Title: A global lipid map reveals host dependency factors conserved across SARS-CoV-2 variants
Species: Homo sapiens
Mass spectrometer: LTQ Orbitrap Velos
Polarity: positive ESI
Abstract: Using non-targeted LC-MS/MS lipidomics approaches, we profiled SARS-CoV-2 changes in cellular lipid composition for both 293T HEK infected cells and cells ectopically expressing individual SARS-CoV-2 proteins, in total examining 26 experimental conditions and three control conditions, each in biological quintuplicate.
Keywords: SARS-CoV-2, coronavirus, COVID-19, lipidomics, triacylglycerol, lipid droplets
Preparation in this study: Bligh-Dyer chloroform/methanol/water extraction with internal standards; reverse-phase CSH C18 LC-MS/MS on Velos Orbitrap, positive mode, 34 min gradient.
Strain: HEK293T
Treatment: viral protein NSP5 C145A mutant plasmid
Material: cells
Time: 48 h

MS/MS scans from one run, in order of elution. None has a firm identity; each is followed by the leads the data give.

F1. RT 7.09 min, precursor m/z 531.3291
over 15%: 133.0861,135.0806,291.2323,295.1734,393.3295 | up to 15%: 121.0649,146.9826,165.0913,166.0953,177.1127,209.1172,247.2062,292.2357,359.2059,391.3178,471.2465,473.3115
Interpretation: By mass alone: 135.0806 C9H11O+, 133.0861 C6H13O3+, 121.0649 C8H9O+. Possible markers: 133.0861 (polyethylene glycol unit). Formula candidates: C27H51N2O4S2+ (score 0.12, explains 88%). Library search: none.

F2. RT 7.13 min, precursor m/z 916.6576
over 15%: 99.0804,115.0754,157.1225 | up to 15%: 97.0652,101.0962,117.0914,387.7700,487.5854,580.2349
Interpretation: By mass alone: 157.1225 C9H17O2+, 117.0914 C6H13O2+, 115.0754 C6H11O2+, 101.0962 C6H13O+, 99.0804 C6H11O+, 97.0652 C6H9O+. No formula scored well. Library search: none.

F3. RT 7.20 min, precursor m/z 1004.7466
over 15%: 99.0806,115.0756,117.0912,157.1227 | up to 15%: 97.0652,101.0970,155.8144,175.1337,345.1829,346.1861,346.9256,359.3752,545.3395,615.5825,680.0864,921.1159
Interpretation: By mass alone: 157.1227 C9H17O2+, 117.0912 C6H13O2+, 115.0756 C6H11O2+, 99.0806 C6H11O+, 97.0652 C6H9O+. No formula scored well. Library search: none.

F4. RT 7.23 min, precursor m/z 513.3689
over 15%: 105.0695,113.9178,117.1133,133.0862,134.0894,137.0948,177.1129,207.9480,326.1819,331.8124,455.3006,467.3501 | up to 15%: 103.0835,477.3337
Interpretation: By mass alone: 133.0862 C6H13O3+, 117.1133 C4H13N4+, 105.0695 C8H9+. Possible markers: 133.0862 (polyethylene glycol unit). No formula scored well. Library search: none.

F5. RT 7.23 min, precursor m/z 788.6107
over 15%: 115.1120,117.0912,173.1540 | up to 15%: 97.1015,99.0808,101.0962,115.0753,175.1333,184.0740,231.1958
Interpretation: C40H86NO13+; most likely C40H82O13 as [M+NH4]+. No structure assigned. Confidence 0.88.
Candidates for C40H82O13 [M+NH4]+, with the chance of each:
  CCCCOCC(C)OCC(C)OCC(C)OCC(C)OCC(C)OCC(C)OCC(C)OCC(C)OCC(C)OCC(C)OCC(C)OCC(C)O 0.49
  CCCCOC(C)COC(C)COC(C)COC(C)COC(C)COC(C)COC(C)COC(C)COC(C)COC(C)COC(C)COC(C)CO 0.15
  not listed 0.36
Annotated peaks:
  m/z 97.1015 C7H13+
  m/z 99.0808 C6H11O+
  m/z 101.0962 C6H13O+
  m/z 115.0753 C6H11O2+
  m/z 115.1120 C7H15O+
  m/z 117.0912 C6H13O2+
  m/z 173.1540 C10H21O2+
  m/z 175.1333 C9H19O3+
  m/z 231.1958 C13H27O3+

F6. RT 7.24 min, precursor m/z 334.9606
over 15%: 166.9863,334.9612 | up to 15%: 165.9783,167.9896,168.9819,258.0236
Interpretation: Likely inorganic or metal-containing ion. Confidence 0.80.

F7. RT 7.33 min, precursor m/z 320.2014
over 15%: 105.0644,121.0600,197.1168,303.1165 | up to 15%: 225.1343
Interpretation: Ion formula C22H26NO+; adduct and structure open. This scan alone may not settle the call. Much of the strong signal is not assigned to this ion.

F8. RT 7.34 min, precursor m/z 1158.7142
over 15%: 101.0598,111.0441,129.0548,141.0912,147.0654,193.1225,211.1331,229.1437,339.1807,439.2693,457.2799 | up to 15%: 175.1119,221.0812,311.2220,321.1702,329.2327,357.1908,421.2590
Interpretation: Ion formula probably C60H104NO20+. Confidence 0.59.
Annotated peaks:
  m/z 101.0598 C5H9O2+
  m/z 111.0441 C6H7O2+
  m/z 129.0548 C6H9O3+
  m/z 141.0912 C8H13O2+
  m/z 147.0654 C6H11O4+
  m/z 175.1119 C12H15O+
  m/z 193.1225 C12H17O2+
  m/z 211.1331 C12H19O3+
  m/z 221.0812 C12H13O4+
  m/z 229.1437 C12H21O4+
  m/z 311.2220 C18H31O4+
  m/z 321.1702 C18H25O5+
  m/z 329.2327 C18H33O5+
  m/z 339.1807 C18H27O6+
  m/z 357.1908 C18H29O7+
  m/z 421.2590 C24H37O6+
  m/z 439.2693 C24H39O7+
  m/z 457.2799 C24H41O8+

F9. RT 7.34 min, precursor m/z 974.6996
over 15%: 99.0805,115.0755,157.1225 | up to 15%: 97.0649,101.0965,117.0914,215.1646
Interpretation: By mass alone: 157.1225 C9H17O2+, 117.0914 C6H13O2+, 115.0755 C6H11O2+, 101.0965 C6H13O+, 99.0805 C6H11O+, 97.0649 C6H9O+. No formula scored well. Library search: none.

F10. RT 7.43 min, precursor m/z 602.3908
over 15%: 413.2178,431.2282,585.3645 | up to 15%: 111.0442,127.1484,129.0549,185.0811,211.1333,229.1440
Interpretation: Precursor loses NH3 to 585.3645. Formula candidates: C31H56NO10+ (score 0.79, explains 97%); C32H60NO5S2+ (score 0.08, explains 100%). The first would be C31H52O10 as [M+NH4]+. Under C31H56NO10+: fragment formulas: 585.3645 C31H53O10+, 431.2282 C21H35O9+, 413.2178 C21H33O8+, 229.1440 C12H21O4+, 211.1333 C12H19O3+, 185.0811 C9H13O4+, 129.0549 C6H9O3+, 127.1484 C9H19+, 111.0442 C6H7O2+. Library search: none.

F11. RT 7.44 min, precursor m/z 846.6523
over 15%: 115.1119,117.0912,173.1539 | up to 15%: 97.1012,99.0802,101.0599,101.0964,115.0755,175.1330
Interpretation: C43H92NO14+; most likely C43H88O14 as [M+NH4]+. No structure assigned. Confidence 0.84.
Candidates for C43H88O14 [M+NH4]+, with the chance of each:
  CCCCOCC(C)OCC(C)OCC(C)OCC(C)OCC(C)OCC(C)OCC(C)OCC(C)OCC(C)OCC(C)OCC(C)OCC(C)OCC(C)O (in silico) 0.17
  CCCCOC(C)COC(C)COC(C)COC(C)COC(C)COC(C)COC(C)COC(C)COC(C)COC(C)COC(C)COC(C)COC(C)CO 0.09
  not listed 0.74
Annotated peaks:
  m/z 97.1012 C7H13+
  m/z 99.0802 C6H11O+
  m/z 101.0599 C5H9O2+
  m/z 101.0964 C6H13O+
  m/z 115.0755 C6H11O2+
  m/z 115.1119 C7H15O+
  m/z 117.0912 C6H13O2+
  m/z 173.1539 C10H21O2+
  m/z 175.1330 C9H19O3+

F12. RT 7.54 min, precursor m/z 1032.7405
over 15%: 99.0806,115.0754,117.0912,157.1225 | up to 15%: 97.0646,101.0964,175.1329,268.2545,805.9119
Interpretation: By mass alone: 157.1225 C9H17O2+, 117.0912 C6H13O2+, 115.0754 C6H11O2+, 99.0806 C6H11O+. No formula scored well. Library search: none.

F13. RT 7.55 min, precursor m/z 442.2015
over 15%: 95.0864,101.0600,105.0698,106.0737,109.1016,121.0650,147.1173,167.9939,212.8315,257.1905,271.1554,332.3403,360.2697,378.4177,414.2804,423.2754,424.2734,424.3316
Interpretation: By mass alone: 147.1173 C11H15+, 121.0650 C8H9O+, 109.1016 C8H13+, 105.0698 C8H9+, 101.0600 C5H9O2+. No formula scored well. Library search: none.

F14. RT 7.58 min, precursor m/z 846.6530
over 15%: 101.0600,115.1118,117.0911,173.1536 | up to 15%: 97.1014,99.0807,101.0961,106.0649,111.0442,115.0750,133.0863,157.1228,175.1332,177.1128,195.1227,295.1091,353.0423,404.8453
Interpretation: C43H92NO14+; most likely C43H88O14 as [M+NH4]+. No structure assigned. Confidence 0.80.
Candidates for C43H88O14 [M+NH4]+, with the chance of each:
  CCCCOCC(C)OCC(C)OCC(C)OCC(C)OCC(C)OCC(C)OCC(C)OCC(C)OCC(C)OCC(C)OCC(C)OCC(C)OCC(C)O (in silico) 0.17
  CCCCOC(C)COC(C)COC(C)COC(C)COC(C)COC(C)COC(C)COC(C)COC(C)COC(C)COC(C)COC(C)COC(C)CO 0.09
  not listed 0.74
Annotated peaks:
  m/z 97.1014 C7H13+
  m/z 99.0807 C6H11O+
  m/z 101.0600 C5H9O2+
  m/z 101.0961 C6H13O+
  m/z 111.0442 C6H7O2+
  m/z 115.0750 C6H11O2+
  m/z 115.1118 C7H15O+
  m/z 117.0911 C6H13O2+
  m/z 133.0863 C6H13O3+
  m/z 157.1228 C9H17O2+
  m/z 173.1536 C10H21O2+
  m/z 175.1332 C9H19O3+
  m/z 177.1128 C8H17O4+
  m/z 195.1227 C8H19O5+

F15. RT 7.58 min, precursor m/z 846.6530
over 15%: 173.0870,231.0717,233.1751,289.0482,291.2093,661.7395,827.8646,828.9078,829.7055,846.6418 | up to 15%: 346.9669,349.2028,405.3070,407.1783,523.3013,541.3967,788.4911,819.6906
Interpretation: Ion formula probably C43H92NO14+. This scan alone may not settle the call. Much of the strong signal is not assigned to this ion.

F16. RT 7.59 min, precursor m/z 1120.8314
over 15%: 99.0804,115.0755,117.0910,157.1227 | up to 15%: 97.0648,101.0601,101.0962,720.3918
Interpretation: By mass alone: 157.1227 C9H17O2+, 117.0910 C6H13O2+, 115.0755 C6H11O2+, 101.0962 C6H13O+, 101.0601 C5H9O2+, 99.0804 C6H11O+, 97.0648 C6H9O+. No formula scored well. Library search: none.

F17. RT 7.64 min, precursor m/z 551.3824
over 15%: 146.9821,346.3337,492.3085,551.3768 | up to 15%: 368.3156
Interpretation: Ion formula probably C32H52N2NaO4+. This ion alone may not settle the call. Confidence 0.71.
Annotated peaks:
  m/z 492.3085 C29H43NNaO4+
  m/z 551.3768 precursor

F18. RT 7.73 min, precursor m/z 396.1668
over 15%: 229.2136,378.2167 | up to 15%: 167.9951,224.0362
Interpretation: Ion formula C20H30NO3S2+; adduct and structure open. This scan alone may not settle the call. Much of the strong signal is not assigned to this ion.

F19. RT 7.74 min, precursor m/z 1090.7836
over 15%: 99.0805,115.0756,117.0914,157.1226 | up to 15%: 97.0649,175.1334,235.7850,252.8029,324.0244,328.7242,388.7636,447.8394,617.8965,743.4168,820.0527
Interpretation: By mass alone: 157.1226 C9H17O2+, 117.0914 C6H13O2+, 115.0756 C6H11O2+, 99.0805 C6H11O+, 97.0649 C6H9O+. No formula scored well. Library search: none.

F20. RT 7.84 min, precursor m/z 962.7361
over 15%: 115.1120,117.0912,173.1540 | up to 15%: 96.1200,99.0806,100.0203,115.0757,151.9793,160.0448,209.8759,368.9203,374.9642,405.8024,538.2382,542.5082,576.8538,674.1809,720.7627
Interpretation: By mass alone: 173.1540 C10H21O2+, 117.0912 C6H13O2+, 115.1120 C7H15O+, 115.0757 C6H11O2+, 99.0806 C6H11O+. No formula scored well. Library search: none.

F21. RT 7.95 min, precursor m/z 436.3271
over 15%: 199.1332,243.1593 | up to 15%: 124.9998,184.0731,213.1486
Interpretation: Formula candidates: C22H46NO7+ (score 0.87, explains 51%). Under C22H46NO7+: assigned ions: 213.1486 C12H21O3+, 199.1332 C11H19O3+. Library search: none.

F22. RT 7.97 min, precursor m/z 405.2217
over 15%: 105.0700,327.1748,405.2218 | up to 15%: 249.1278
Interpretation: Ion formula probably C30H29O+. Confidence 0.67.
Annotated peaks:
  m/z 105.0700 C8H9+
  m/z 249.1278 C18H17O+
  m/z 327.1748 C24H23O+
  m/z 405.2218 precursor

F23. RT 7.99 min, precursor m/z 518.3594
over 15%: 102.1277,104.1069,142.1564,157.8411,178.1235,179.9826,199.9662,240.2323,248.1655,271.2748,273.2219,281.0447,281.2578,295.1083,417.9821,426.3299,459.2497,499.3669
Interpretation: By mass alone: 104.1069 C5H14NO+, 102.1277 C6H16N+. Possible markers: 104.1069 (choline). No formula scored well. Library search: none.

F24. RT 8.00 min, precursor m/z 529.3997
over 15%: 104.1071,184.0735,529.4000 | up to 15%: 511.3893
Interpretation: Precursor loses H2O to 511.3893. Formula candidates: C32H53N2O4+ (score 0.82, explains 90%); C25H58N2O7P+ (score 0.18, explains 100%). The first would be C32H52N2O4 as [M+H]+. Under C32H53N2O4+: peaks explained: 511.3893 C32H51N2O3+, 104.1071 C5H14NO+. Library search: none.

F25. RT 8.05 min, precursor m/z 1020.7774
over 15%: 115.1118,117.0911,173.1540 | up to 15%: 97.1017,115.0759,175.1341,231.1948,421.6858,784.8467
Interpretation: Ion formula probably C52H110NO17+. Confidence 0.64.
Candidates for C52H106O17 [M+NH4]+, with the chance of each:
  CCCCOCC(C)OCC(C)OCC(C)OCC(C)OCC(C)OCC(C)OCC(C)OCC(C)OCC(C)OCC(C)OCC(C)OCC(C)OCC(C)OCC(C)OCC(C)OCC(C)O 0.48
  not listed 0.52
Annotated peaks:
  m/z 97.1017 C7H13+
  m/z 115.0759 C6H11O2+
  m/z 115.1118 C7H15O+
  m/z 117.0911 C6H13O2+
  m/z 173.1540 C10H21O2+
  m/z 175.1341 C9H19O3+
